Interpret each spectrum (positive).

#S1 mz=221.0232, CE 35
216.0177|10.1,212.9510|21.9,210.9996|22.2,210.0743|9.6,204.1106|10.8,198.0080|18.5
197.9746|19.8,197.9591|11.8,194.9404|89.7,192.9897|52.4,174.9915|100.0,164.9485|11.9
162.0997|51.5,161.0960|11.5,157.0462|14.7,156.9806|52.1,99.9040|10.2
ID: Likely inorganic or metal-containing ion. RT = 739 s

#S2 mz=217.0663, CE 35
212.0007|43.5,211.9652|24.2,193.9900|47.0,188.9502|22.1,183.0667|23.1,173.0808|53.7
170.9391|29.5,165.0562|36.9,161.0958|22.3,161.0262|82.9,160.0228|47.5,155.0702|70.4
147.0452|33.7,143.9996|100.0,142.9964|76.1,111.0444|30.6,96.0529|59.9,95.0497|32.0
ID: Fragments with one fitting formula: 111.0444 C6H7O2+, 95.0497 C6H7O+. Formula: undetermined. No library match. The spectrum may be mixed. RT = 738 s

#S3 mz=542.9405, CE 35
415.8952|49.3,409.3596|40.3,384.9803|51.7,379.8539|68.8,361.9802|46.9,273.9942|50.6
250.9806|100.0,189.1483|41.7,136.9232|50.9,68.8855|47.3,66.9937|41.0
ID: Likely inorganic or metal-containing ion. RT = 741 s

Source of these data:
MS platform: Q Exactive
Study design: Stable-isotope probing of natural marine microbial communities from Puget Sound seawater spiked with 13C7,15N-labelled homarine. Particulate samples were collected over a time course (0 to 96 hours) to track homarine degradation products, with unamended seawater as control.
Method: HILIC positive mode DDA
Run type: pooled QC
Sample metadata: material: Marine particulate matter; chromatography: HILIC; SeQuant ZIC- pHILIC (150 x 2.1mm,5um)
Project: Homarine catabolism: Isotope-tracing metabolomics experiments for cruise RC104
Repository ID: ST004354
